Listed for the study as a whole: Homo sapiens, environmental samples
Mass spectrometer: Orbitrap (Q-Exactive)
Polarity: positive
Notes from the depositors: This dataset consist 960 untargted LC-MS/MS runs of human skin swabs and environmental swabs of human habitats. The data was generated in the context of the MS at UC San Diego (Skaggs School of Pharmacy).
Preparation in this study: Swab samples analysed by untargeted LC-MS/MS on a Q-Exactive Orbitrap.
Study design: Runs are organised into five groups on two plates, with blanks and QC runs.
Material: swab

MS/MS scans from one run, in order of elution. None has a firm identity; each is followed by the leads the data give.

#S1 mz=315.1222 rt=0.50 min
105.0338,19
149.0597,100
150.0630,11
Likely Diethylene glycol dibenzoate, O=C(OCCOCCOC(=O)c1ccccc1)c1ccccc1 or a close isomer (C18H18O5, [M+H]+).
Candidates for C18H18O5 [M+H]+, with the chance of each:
- 42% Diethylene glycol dibenzoate, O=C(OCCOCCOC(=O)c1ccccc1)c1ccccc1
- 58% other
Peak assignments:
- 105.0338 = C7H5O+
- 149.0597 = C9H9O2+

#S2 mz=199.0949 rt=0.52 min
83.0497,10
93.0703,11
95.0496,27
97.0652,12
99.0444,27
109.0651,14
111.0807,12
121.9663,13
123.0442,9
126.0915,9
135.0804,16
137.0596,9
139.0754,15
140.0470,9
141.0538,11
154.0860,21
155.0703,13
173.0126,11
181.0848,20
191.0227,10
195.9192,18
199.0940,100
Neutral losses: H2O to 181.0848. By mass alone: 155.0703 C8H11O3+, 126.0915 C7H12NO+, 123.0442 C7H7O2+, 111.0807 C7H11O+, 109.0651 C7H9O+, 99.0444 C5H7O2+, 93.0703 C7H9+.

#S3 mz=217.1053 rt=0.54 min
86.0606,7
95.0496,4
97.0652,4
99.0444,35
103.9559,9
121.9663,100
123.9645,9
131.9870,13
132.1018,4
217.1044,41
Tentative composition C9H14N4NaO+. A better scan would help confirm this. Some main peaks are unassigned, so the spectrum may be mixed.
